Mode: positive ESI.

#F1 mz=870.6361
86.0975, 5
97.0991, 4
184.0733, 100
185.0748, 10
688.5870, 8
811.5704, 13
812.5681, 11 = C49H81O7P+•
813.5683, 7
814.5785, 6
815.5875, 7
868.6378, 5
870.6362, 17 = C52H89NO7P+ precursor
A weak lead: PC 44:7, C52H90NO8P, [M+H-H2O]+. Confidence 0.58. Retention 9.8 min.

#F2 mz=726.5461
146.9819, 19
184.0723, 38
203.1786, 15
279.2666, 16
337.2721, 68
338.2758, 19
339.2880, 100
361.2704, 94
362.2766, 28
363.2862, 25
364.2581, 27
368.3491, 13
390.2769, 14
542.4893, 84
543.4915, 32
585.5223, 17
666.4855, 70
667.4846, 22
No confident formula. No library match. Retention 9.7 min.

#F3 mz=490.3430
249.0693, 10
305.1329, 41
306.1314, 8
361.1922, 100 = C21H30O3P+
362.1974, 18
417.2533, 20 = C25H38O3P+ loss of C4H11N
418.2609, 4
473.3092, 5
Best ion formula, uncertain: C29H49NO3P+. This scan alone may not settle the call. Confidence 0.77. Retention 9.8 min.
Candidates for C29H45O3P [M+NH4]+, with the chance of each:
bis(2,4-ditert-butylphenyl) methyl phosphite, COP(Oc1ccc(C(C)(C)C)cc1C(C)(C)C)Oc1ccc(C(C)(C)C)cc1C(C)(C)C: 29%
CC(C)(C)c1ccc(OP(C)(=O)Oc2ccc(C(C)(C)C)cc2C(C)(C)C)c(C(C)(C)C)c1: 8%
none of these: 63%

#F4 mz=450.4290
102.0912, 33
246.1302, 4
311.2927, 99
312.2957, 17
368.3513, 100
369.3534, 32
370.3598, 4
Candidate ion formulas, none certain: C29H56NO2+ (score 0.70, explains 47%). Assuming C29H56NO2+: peaks explained: 368.3513 C23H46NO2+, 311.2927 C20H39O2+, 102.0912 C5H12NO+. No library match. Retention 9.8 min.

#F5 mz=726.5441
146.9828, 18 = C4H4O4P+
184.0738, 23
279.2675, 22 = C19H35O+
337.2720, 99 = C21H37O3+
338.2755, 29
339.2879, 84 = C21H39O3+
361.2723, 100 = C23H37O3+
362.2762, 37
363.2855, 34
364.2615, 38
390.2768, 20
392.2941, 21 = C27H38NO+
542.4911, 87 = C36H64NO2+
543.4924, 39
585.5219, 20 = C39H69O3+
666.4822, 87 = C38H69NO6P+ loss of C3H8O
667.4838, 32
726.5539, 18
Best ion formula, uncertain: C41H77NO7P+. Class: Glycerophospholipids. Confidence 0.79. Retention 9.7 min.

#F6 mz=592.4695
104.1073, 100 = C5H14NO+
105.1093, 5
118.0864, 6 = C5H12NO2+
124.0889, 4
125.0009, 8
184.0727, 64
185.0731, 6
361.1928, 8
417.2566, 7
473.3225, 5
592.4688, 59 = C32H67NO6P+ precursor
A weak lead: LPC O-24:1, C32H66NO6P, [M+H]+. This scan alone may not settle the call. Confidence 0.69. Retention 9.8 min.

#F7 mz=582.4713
102.0917, 7 = C5H12NO+
123.1164, 11 = C9H15+
311.2922, 25
312.2982, 10
368.3506, 100 = C23H46NO2+
369.3549, 21
370.3602, 5
394.3620, 6
582.4700, 13 = C34H64NO6+ precursor
Composition C34H64NO6+; not identified further. This scan alone may not settle the call. Confidence 0.91. Retention 9.7 min.

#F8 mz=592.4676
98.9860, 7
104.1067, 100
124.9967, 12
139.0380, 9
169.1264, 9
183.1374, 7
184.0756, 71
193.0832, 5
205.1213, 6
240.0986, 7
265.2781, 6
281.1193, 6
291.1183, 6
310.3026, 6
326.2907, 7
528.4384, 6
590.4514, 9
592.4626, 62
Low-mass fragments fit 104.1067 C5H14NO+. Possible markers: 104.1067 (choline). No confident formula. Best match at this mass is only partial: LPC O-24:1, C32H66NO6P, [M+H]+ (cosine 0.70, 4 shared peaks). Retention 9.7 min.

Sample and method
Sample origin: Homo sapiens
Instrument: maXis
Preparation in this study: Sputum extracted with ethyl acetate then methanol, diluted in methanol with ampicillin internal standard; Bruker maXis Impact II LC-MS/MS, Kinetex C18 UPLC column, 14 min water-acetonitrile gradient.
Clinical group: cystic fibrosis
Material: sputum
Extract: ethyl acetate and methanol
Method: Bruker maXis Impact II, C18 reversed-phase LC-MS/MS
Study: Longitudinal CF Sputum Samples
Keywords: Cystic Fibrosis
Accession: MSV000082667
